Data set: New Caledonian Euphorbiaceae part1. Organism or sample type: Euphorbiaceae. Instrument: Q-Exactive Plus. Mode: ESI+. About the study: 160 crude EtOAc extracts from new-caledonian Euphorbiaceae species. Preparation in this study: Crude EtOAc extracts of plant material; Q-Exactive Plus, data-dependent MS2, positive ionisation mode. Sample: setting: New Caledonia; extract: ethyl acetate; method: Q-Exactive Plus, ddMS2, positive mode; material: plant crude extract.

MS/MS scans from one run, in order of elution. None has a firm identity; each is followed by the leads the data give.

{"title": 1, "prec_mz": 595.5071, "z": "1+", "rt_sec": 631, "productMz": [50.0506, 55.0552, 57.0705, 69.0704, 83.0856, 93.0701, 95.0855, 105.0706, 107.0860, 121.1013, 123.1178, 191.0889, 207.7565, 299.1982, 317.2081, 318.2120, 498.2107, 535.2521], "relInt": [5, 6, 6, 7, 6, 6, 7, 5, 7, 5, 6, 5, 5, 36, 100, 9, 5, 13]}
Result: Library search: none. No formula scored well. Small ions: 107.0860 C8H11+, 105.0706 C8H9+, 95.0855 C7H11+, 93.0701 C7H9+, 83.0856 C6H11+, 69.0704 C5H9+, 57.0705 C4H9+.

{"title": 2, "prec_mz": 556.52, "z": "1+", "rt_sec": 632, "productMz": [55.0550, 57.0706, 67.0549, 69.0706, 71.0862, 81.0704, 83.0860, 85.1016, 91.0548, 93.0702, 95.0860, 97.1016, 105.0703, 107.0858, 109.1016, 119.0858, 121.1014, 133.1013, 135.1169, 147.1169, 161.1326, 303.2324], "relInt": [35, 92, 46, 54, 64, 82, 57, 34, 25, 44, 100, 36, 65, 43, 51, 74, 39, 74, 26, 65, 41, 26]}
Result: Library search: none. No formula scored well. Small ions: 161.1326 C12H17+, 119.0858 C9H11+, 109.1016 C8H13+, 107.0858 C8H11+, 105.0703 C8H9+, 97.1016 C7H13+, 95.0860 C7H11+, 93.0702 C7H9+, 91.0548 C7H7+, 85.1016 C6H13+, 83.0860 C6H11+, 81.0704 C6H9+, 71.0862 C5H11+, 69.0706 C5H9+, 67.0549 C5H7+.

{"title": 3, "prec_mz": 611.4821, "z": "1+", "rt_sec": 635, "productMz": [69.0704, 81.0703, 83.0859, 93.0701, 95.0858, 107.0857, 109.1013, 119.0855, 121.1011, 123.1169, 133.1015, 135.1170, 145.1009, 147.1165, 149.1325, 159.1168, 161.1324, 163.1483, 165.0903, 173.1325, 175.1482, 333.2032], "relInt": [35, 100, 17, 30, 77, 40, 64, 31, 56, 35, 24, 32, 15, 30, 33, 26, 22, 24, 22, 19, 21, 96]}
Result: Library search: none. No formula scored well. Small ions: 173.1325 C13H17+, 163.1483 C12H19+, 161.1324 C12H17+, 159.1168 C12H15+, 149.1325 C11H17+, 123.1169 C9H15+, 119.0855 C9H11+, 109.1013 C8H13+, 107.0857 C8H11+, 95.0858 C7H11+, 93.0701 C7H9+, 83.0859 C6H11+, 81.0703 C6H9+, 69.0704 C5H9+.

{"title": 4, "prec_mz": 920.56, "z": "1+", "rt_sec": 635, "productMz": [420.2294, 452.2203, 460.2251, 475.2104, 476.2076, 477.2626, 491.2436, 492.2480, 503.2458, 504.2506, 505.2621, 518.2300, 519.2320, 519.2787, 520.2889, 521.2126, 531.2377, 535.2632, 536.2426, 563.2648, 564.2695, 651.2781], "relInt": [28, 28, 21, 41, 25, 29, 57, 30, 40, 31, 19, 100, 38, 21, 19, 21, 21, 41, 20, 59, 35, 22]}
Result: Ion C55H75N4O8+, likely [M+H]+ of C55H74N4O8; structure open. The selected precursor is its M+1 isotope peak. Confidence 0.71.

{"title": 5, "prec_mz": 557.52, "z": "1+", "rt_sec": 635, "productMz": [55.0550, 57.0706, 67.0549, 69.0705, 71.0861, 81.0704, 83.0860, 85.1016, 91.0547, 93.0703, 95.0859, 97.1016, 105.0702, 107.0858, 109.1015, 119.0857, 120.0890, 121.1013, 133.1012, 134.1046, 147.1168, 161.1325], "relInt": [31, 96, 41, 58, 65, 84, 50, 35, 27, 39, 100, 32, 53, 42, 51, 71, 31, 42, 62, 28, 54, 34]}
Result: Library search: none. No formula scored well. Small ions: 161.1325 C12H17+, 119.0857 C9H11+, 109.1015 C8H13+, 107.0858 C8H11+, 105.0702 C8H9+, 97.1016 C7H13+, 95.0859 C7H11+, 93.0703 C7H9+, 91.0547 C7H7+, 85.1016 C6H13+, 83.0860 C6H11+, 81.0704 C6H9+, 71.0861 C5H11+, 69.0705 C5H9+, 67.0549 C5H7+, 57.0706 C4H9+, 55.0550 C4H7+.

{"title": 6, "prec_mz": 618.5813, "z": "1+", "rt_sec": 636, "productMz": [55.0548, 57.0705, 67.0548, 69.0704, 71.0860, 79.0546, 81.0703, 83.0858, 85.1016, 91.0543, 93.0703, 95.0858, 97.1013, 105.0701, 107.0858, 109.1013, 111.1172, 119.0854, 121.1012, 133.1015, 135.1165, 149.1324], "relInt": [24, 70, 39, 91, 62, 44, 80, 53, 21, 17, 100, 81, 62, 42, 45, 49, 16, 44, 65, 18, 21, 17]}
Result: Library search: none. No formula scored well. Small ions: 149.1324 C11H17+, 119.0854 C9H11+, 111.1172 C8H15+, 109.1013 C8H13+, 107.0858 C8H11+, 105.0701 C8H9+, 97.1013 C7H13+, 95.0858 C7H11+, 93.0703 C7H9+, 91.0543 C7H7+, 85.1016 C6H13+, 83.0858 C6H11+, 81.0703 C6H9+, 79.0546 C6H7+, 71.0860 C5H11+, 69.0704 C5H9+, 67.0548 C5H7+, 57.0705 C4H9+, 55.0548 C4H7+.

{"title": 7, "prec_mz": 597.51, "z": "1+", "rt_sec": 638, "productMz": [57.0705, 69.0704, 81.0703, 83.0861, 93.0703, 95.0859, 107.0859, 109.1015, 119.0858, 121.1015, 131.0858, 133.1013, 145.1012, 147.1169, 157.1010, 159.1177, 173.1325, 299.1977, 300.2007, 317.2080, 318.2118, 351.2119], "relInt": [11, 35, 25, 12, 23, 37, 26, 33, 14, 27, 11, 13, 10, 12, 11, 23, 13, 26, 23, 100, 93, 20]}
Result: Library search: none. No formula scored well. Small ions: 173.1325 C13H17+, 157.1010 C12H13+, 131.0858 C10H11+, 119.0858 C9H11+, 109.1015 C8H13+, 107.0859 C8H11+, 95.0859 C7H11+, 93.0703 C7H9+, 83.0861 C6H11+, 81.0703 C6H9+, 69.0704 C5H9+, 57.0705 C4H9+.

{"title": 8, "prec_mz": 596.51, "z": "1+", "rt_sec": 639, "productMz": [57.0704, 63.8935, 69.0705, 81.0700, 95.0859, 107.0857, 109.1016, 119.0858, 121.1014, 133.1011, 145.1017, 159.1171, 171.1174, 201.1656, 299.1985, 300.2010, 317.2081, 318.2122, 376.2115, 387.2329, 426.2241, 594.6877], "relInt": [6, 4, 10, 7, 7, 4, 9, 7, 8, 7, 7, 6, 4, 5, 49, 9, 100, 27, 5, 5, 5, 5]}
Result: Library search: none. No formula scored well. Small ions: 159.1171 C12H15+, 119.0858 C9H11+, 109.1016 C8H13+, 95.0859 C7H11+, 81.0700 C6H9+, 69.0705 C5H9+, 57.0704 C4H9+.

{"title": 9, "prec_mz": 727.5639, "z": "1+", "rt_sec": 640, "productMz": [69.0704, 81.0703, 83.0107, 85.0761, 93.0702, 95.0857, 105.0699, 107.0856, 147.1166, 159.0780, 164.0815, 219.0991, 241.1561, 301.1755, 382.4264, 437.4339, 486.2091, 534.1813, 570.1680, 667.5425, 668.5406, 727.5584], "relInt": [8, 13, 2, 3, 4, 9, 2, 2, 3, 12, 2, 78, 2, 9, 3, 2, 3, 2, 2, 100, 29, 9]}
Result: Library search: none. No formula scored well. Small ions: 95.0857 C7H11+, 81.0703 C6H9+, 69.0704 C5H9+.

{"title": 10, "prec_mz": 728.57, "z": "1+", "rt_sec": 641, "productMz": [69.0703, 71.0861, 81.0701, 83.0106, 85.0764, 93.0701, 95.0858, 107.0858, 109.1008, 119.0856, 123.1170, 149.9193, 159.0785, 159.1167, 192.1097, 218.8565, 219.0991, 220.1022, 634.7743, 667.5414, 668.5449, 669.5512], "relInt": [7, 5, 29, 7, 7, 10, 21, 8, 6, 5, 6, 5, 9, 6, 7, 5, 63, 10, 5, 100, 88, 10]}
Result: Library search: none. No formula scored well. Small ions: 159.1167 C12H15+, 123.1170 C9H15+, 119.0856 C9H11+, 109.1008 C8H13+, 107.0858 C8H11+, 95.0858 C7H11+, 93.0701 C7H9+, 85.0764 C4H9N2+, 81.0701 C6H9+, 71.0861 C5H11+, 69.0703 C5H9+.

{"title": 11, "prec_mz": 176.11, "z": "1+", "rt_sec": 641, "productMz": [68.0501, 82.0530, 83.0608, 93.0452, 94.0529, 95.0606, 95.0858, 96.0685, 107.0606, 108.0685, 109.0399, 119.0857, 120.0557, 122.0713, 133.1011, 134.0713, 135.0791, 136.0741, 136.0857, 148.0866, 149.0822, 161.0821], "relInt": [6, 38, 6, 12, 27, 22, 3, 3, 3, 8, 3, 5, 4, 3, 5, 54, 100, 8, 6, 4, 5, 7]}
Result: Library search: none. No formula scored well.

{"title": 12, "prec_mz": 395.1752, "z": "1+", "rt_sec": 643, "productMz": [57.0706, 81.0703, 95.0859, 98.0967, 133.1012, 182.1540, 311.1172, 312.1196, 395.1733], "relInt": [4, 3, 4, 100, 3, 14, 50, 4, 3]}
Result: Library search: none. No formula scored well. Small ions: 98.0967 C6H12N+.

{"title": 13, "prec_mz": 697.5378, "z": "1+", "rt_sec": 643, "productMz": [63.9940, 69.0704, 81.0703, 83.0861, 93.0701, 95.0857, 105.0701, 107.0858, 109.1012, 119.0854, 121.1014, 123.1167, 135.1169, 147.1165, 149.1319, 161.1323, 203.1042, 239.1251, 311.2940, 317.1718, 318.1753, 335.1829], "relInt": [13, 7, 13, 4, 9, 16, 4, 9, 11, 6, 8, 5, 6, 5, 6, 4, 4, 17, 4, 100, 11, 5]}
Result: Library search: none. No formula scored well. Small ions: 119.0854 C9H11+, 109.1012 C8H13+, 107.0858 C8H11+, 95.0857 C7H11+, 93.0701 C7H9+, 81.0703 C6H9+, 69.0704 C5H9+.

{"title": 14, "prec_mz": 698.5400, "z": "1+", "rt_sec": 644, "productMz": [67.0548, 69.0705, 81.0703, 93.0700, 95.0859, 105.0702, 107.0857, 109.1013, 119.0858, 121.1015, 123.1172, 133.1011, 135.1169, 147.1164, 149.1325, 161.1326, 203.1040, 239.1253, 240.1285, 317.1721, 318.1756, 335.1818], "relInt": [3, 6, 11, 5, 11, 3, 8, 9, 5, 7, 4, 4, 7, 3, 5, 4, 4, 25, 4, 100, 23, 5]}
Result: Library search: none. No formula scored well. Small ions: 149.1325 C11H17+, 109.1013 C8H13+, 107.0857 C8H11+, 95.0859 C7H11+, 81.0703 C6H9+, 69.0705 C5H9+.

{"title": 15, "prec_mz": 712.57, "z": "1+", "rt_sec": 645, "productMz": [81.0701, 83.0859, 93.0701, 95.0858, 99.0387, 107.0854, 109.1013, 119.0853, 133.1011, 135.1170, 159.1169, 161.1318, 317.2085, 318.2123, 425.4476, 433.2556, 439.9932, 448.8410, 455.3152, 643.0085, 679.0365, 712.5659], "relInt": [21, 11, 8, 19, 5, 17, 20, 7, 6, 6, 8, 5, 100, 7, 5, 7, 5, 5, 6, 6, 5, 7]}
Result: Tentative composition C47H76NaO3+. The selected precursor is its M+1 isotope peak. Confidence 0.81.

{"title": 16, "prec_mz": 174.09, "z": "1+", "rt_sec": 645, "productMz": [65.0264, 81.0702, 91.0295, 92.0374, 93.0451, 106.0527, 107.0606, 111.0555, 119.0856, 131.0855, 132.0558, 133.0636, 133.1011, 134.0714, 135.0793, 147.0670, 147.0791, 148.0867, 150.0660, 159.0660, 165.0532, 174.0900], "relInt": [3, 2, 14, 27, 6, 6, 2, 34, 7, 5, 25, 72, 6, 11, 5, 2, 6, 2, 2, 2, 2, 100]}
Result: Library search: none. No formula scored well. Small ions: 134.0714 C7H8N3+, 132.0558 C7H6N3+, 131.0855 C10H11+, 119.0856 C9H11+.

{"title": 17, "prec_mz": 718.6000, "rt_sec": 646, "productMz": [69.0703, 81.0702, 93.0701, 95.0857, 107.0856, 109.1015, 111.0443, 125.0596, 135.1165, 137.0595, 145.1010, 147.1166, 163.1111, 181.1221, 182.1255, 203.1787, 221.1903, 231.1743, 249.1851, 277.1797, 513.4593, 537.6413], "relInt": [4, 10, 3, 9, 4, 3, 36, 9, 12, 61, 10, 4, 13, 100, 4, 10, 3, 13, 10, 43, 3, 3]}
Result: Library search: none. No formula scored well. Small ions: 125.0596 C7H9O2+, 111.0443 C6H7O2+, 95.0857 C7H11+, 81.0702 C6H9+.

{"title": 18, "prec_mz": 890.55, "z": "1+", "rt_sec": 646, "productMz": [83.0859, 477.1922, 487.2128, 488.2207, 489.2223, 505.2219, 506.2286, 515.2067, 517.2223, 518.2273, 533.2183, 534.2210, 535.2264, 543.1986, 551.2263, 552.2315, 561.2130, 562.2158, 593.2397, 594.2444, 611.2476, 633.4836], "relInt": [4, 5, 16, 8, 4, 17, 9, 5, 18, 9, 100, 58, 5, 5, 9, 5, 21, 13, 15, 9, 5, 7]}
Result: Ion C54H73N4O7+, likely [M+H]+ of C54H72N4O7; structure open. Likely class: Tetrapyrroles and derivatives. The selected precursor is its M+1 isotope peak. Confidence 0.83.

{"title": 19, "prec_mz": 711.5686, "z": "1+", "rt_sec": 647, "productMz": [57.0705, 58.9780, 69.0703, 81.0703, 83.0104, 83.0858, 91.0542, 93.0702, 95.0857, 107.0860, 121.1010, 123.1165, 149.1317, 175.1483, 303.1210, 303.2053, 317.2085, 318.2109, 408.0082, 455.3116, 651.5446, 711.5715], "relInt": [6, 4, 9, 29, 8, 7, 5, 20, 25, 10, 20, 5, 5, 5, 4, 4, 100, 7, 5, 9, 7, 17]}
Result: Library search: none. No formula scored well. Small ions: 123.1165 C9H15+, 107.0860 C8H11+, 95.0857 C7H11+, 93.0702 C7H9+, 91.0542 C7H7+, 83.0858 C6H11+, 81.0703 C6H9+, 69.0703 C5H9+, 57.0705 C4H9+.

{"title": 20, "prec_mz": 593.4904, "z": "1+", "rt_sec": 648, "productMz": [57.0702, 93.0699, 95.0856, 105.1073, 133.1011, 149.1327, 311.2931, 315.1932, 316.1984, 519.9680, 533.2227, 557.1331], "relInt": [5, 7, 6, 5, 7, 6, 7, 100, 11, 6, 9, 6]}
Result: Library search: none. No formula scored well. Small ions: 149.1327 C11H17+, 95.0856 C7H11+, 93.0699 C7H9+, 57.0702 C4H9+.

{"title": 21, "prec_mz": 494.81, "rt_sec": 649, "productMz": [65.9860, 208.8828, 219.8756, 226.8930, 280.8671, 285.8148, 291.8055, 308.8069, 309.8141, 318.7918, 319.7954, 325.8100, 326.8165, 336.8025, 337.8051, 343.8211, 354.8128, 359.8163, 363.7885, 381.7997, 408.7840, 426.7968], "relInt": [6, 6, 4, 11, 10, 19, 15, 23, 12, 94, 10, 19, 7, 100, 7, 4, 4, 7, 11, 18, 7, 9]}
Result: Likely inorganic or metal-containing ion. Confidence 0.80.

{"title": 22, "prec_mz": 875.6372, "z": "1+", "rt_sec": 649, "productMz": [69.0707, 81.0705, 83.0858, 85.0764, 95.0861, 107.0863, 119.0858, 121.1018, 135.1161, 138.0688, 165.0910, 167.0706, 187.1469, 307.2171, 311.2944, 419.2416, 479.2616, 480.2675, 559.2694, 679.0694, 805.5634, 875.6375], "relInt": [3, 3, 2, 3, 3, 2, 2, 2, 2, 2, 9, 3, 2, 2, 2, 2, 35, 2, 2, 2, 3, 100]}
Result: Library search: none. No formula scored well. Small ions: 119.0858 C9H11+, 95.0861 C7H11+, 85.0764 C4H9N2+, 83.0858 C6H11+, 81.0705 C6H9+.
